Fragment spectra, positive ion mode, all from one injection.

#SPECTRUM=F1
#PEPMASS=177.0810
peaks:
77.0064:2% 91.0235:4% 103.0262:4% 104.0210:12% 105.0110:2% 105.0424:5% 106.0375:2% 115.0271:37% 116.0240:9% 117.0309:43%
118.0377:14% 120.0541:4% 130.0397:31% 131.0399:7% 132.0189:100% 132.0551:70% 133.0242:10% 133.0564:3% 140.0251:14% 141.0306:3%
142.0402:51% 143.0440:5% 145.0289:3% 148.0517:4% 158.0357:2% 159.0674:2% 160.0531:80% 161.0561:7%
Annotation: Precursor loses NH3 to 160.0531. No formula scored well. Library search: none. Observed at 0.5 min.

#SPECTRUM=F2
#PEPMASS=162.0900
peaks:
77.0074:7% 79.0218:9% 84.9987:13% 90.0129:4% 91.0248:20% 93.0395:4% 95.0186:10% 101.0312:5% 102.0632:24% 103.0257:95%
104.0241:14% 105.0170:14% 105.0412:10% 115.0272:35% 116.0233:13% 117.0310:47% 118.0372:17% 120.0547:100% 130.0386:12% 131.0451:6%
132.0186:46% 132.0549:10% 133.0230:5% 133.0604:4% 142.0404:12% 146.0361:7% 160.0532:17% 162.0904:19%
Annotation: Precursor loses C2H7N to 117.0310. By mass alone: 132.0549 C7H6N3+. No formula scored well. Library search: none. Observed at 0.5 min.

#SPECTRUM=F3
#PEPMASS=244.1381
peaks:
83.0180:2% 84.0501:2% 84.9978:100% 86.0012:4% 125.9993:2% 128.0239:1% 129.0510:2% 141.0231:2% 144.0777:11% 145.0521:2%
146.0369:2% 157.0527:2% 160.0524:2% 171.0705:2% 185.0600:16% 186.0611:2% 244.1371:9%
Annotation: Candidate ion formulas, none certain: C12H22NO2S+, score 0.08. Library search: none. Observed at 0.9 min.

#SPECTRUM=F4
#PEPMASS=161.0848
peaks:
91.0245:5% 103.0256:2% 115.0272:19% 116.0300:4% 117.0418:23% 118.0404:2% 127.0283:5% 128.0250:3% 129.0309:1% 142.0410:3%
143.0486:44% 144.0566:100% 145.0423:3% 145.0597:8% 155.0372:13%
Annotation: Probably not a sample metabolite as such: calcium adduct ion, CaC6H17O2+. Observed at 1.1 min.

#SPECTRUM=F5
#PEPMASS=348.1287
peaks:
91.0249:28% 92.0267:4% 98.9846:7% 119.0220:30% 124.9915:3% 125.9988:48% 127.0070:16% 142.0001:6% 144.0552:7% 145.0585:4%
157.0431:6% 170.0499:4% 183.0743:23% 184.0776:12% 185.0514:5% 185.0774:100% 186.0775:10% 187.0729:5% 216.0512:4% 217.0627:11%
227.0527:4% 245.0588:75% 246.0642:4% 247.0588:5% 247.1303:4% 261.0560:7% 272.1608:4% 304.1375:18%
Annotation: Precursor loses CO2 to 304.1375. By mass alone: 144.0552 C8H6N3+. No formula scored well. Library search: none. Observed at 1.3 min.

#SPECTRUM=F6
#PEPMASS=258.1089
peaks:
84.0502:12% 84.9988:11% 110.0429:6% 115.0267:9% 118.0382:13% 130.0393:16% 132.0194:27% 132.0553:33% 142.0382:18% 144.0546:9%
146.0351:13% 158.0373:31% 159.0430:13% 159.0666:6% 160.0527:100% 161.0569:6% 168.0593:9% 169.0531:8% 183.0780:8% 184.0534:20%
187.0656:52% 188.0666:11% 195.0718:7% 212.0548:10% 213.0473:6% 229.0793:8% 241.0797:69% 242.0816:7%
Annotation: No formula scored well. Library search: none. Observed at 2.2 min.

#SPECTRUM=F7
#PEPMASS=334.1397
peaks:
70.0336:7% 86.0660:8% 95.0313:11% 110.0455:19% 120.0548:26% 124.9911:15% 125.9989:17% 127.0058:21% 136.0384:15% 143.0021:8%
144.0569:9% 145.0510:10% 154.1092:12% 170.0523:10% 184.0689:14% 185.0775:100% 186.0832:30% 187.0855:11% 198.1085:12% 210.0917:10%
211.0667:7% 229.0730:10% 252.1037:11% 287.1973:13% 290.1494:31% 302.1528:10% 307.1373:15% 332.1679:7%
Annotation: Precursor loses CO2 to 290.1494. By mass alone: 120.0548 C6H6N3+. No formula scored well. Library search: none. Observed at 2.6 min.

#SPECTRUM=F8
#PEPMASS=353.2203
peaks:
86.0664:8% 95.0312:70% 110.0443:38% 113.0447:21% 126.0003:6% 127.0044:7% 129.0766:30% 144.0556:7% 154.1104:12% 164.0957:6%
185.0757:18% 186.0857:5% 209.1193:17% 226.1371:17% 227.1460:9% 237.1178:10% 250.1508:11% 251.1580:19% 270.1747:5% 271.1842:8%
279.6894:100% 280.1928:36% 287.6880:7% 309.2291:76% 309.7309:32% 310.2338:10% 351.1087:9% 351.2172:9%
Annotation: Precursor loses CO2 to 309.2291. By mass alone: 144.0556 C8H6N3+. No formula scored well. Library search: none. Observed at 2.7 min.

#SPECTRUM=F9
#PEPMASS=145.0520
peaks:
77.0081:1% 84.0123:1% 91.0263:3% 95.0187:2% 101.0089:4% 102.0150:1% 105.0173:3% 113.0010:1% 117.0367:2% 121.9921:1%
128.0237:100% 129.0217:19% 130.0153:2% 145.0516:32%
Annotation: Candidate ion formulas, none certain: C7H5N4+, score 0.83. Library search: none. Observed at 2.9 min.

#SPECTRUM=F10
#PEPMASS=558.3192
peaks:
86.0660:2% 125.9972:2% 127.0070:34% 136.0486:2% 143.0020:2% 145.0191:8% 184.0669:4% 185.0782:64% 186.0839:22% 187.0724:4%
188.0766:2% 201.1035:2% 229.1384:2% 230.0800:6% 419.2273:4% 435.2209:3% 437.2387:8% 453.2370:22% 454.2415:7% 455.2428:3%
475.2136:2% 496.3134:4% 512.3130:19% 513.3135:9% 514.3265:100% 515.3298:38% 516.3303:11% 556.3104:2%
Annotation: Precursor loses CO2 to 514.3265, CH2O2 to 512.3130. No formula scored well. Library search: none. Observed at 3.1 min.

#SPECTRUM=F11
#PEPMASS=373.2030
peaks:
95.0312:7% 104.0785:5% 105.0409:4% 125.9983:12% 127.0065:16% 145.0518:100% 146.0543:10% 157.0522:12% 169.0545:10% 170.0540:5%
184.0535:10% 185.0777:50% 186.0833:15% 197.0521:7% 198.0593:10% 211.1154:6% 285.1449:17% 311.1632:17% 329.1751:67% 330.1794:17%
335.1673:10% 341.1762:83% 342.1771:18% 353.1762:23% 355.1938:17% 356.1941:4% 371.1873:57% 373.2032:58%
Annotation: Precursor loses CH4O to 341.1762. No formula scored well. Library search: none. Observed at 3.2 min.

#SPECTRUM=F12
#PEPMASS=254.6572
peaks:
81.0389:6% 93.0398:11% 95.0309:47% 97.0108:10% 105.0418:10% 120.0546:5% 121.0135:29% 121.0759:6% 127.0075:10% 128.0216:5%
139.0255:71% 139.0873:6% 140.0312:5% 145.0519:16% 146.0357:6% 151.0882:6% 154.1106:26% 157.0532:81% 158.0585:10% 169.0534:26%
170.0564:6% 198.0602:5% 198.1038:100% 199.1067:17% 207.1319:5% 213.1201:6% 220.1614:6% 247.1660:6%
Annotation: No formula scored well. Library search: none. Observed at 3.3 min.

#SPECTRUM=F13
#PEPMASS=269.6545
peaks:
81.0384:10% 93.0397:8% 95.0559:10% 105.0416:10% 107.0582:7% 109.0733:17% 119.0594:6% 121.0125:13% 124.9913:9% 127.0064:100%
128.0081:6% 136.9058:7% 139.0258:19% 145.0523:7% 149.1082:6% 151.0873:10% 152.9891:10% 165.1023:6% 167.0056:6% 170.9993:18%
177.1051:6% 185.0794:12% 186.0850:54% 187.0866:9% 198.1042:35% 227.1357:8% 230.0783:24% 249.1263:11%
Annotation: No formula scored well. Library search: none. Observed at 3.7 min.

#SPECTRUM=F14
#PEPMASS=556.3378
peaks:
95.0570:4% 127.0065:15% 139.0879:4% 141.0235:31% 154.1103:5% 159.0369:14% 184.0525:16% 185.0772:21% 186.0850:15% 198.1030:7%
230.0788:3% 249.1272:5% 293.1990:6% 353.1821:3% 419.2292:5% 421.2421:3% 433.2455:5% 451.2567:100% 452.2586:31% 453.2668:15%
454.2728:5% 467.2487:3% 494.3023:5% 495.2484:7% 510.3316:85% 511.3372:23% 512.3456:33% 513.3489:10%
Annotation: Precursor loses CO2 to 512.3456, CH2O2 to 510.3316. No formula scored well. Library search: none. Observed at 3.7 min.

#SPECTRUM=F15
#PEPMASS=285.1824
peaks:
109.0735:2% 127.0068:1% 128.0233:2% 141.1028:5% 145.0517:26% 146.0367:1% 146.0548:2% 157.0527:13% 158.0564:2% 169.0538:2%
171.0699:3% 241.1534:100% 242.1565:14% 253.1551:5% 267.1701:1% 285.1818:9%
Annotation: Candidate ion formulas, none certain: C14H25N2O4+, score 0.80. Top candidate: [M+H]+ of C14H24N2O4. Under C14H25N2O4+: fragment formulas: 253.1551 C13H21N2O3+, 241.1534 C12H21N2O3+, 141.1028 C7H13N2O+. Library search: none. Observed at 3.7 min.

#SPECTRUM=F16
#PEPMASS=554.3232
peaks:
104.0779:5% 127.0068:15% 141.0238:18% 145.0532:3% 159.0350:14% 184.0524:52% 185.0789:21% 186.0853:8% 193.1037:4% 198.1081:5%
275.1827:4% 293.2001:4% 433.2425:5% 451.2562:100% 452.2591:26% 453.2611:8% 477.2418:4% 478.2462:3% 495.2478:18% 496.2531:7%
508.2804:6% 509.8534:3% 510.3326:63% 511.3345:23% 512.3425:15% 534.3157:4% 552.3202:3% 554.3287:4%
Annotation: Precursor loses CO2 to 510.3326, C3H9N to 495.2478. No formula scored well. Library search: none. Observed at 3.8 min.

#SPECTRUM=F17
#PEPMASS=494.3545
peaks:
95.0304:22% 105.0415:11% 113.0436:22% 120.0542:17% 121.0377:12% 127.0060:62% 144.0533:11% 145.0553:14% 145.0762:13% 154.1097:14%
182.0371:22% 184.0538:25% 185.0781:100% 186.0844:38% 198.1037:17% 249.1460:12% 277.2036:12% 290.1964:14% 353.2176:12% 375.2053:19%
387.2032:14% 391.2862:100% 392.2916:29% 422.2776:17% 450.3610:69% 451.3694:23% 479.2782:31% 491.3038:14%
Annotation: By mass alone: 145.0762 C9H9N2+. No formula scored well. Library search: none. Observed at 3.8 min.

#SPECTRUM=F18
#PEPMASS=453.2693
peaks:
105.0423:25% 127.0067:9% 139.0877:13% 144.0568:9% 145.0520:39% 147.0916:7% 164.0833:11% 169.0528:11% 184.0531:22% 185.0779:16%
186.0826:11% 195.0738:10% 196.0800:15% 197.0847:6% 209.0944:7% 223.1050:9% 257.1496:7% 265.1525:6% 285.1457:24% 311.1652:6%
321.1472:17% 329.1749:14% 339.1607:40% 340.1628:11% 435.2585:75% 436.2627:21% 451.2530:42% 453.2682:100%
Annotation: Precursor loses H2O to 435.2585. By mass alone: 147.0916 C9H11N2+. No formula scored well. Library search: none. Observed at 4.0 min.

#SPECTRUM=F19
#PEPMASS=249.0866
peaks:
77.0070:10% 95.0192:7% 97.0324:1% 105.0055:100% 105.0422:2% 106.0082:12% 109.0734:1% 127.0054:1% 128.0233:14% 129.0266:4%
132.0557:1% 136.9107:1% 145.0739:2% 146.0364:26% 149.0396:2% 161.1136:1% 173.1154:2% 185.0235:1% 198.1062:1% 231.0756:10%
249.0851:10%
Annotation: Precursor loses H2O to 231.0756. Candidate ion formulas, none certain: C12H13N2O4+, score 0.69. Top candidate: [M+H]+ of C12H12N2O4. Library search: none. Observed at 4.0 min.

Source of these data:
Sample origin: Leucopaxillus albissimus
Acquired on: impact HD
Sample: material: mushroom fruiting body tissue; setting: wild collected, mushroom festival, rural; extract: methanol
Study: Mount Pisgah Mushrooms 2019 Samples
